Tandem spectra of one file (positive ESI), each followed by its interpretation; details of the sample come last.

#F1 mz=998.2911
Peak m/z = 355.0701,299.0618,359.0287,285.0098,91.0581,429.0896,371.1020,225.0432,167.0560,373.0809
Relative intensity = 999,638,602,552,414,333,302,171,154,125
Reads as siloxane background ion. (p = 0.95). RT = 708 s

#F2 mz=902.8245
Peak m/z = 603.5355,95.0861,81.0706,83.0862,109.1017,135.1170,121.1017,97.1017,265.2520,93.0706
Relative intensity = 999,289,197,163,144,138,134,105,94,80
Low-mass fragments fit 135.1170 C10H15+, 121.1017 C9H13+, 109.1017 C8H13+, 97.1017 C7H13+, 95.0861 C7H11+, 93.0706 C7H9+, 83.0862 C6H11+, 81.0706 C6H9+. RT = 715 s

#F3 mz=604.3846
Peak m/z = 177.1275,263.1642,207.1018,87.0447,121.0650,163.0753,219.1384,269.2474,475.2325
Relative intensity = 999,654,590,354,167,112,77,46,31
Tentatively Cc1cc(CCC(=O)OCCOCCOCCOC(=O)CCc2cc(C)c(O)c(C(C)(C)C)c2)cc(C(C)(C)C)c1O (C34H50O8, [M+NH4]+). Likely class: Benzene and substituted derivatives. (p = 0.54). RT = 717 s.
Peak formulas, by exact mass: 87.0447 = C4H7O2+; 121.0650 = C8H9O+; 163.0753 = C10H11O2+; 177.1275 = C12H17O+; 207.1018 = C12H15O3+; 219.1384 = C14H19O2+; 263.1642 = C16H23O3+; 269.2474 = C17H33O2+
Ranked candidates for C34H50O8 [M+NH4]+: Cc1cc(CCC(=O)OCCOCCOCCOC(=O)CCc2cc(C)c(O)c(C(C)(C)C)c2)cc(C(C)(C)C)c1O 0.54; not listed 0.46

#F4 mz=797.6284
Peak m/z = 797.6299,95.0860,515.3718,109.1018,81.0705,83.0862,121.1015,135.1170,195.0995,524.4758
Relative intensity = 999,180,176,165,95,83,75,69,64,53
Low-mass fragments fit 135.1170 C10H15+, 121.1015 C9H13+, 109.1018 C8H13+, 95.0860 C7H11+, 83.0862 C6H11+, 81.0705 C6H9+. RT = 729 s

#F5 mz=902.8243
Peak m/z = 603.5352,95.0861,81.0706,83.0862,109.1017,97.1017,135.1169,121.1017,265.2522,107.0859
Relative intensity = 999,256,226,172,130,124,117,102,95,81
Low-mass fragments fit 135.1169 C10H15+, 121.1017 C9H13+, 109.1017 C8H13+, 107.0859 C8H11+, 97.1017 C7H13+, 95.0861 C7H11+, 83.0862 C6H11+, 81.0706 C6H9+. RT = 747 s

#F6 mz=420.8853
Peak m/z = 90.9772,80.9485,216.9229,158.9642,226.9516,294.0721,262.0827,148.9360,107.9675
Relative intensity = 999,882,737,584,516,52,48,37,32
Reads as inorganic or metal-containing ion. (p = 0.80). RT = 756 s

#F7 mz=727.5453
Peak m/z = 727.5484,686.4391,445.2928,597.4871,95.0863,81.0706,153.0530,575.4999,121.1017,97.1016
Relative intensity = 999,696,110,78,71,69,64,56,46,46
Low-mass fragments fit 121.1017 C9H13+, 97.1016 C7H13+, 95.0863 C7H11+, 81.0706 C6H9+. RT = 759 s

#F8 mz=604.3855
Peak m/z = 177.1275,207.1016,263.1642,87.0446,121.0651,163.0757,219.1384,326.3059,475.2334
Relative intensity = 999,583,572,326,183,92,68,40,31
Tentatively Cc1cc(CCC(=O)OCCOCCOCCOC(=O)CCc2cc(C)c(O)c(C(C)(C)C)c2)cc(C(C)(C)C)c1O (C34H50O8, [M+NH4]+). Likely class: Benzene and substituted derivatives. (p = 0.55). RT = 772 s.
Peak formulas, by exact mass: 87.0446 = C4H7O2+; 121.0651 = C8H9O+; 163.0757 = C10H11O2+; 177.1275 = C12H17O+; 207.1016 = C12H15O3+; 219.1384 = C14H19O2+; 263.1642 = C16H23O3+
Ranked candidates for C34H50O8 [M+NH4]+: Cc1cc(CCC(=O)OCCOCCOCCOC(=O)CCc2cc(C)c(O)c(C(C)(C)C)c2)cc(C(C)(C)C)c1O 0.55; not listed 0.45

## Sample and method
MS platform: Q Exactive
Run type: blank
Method: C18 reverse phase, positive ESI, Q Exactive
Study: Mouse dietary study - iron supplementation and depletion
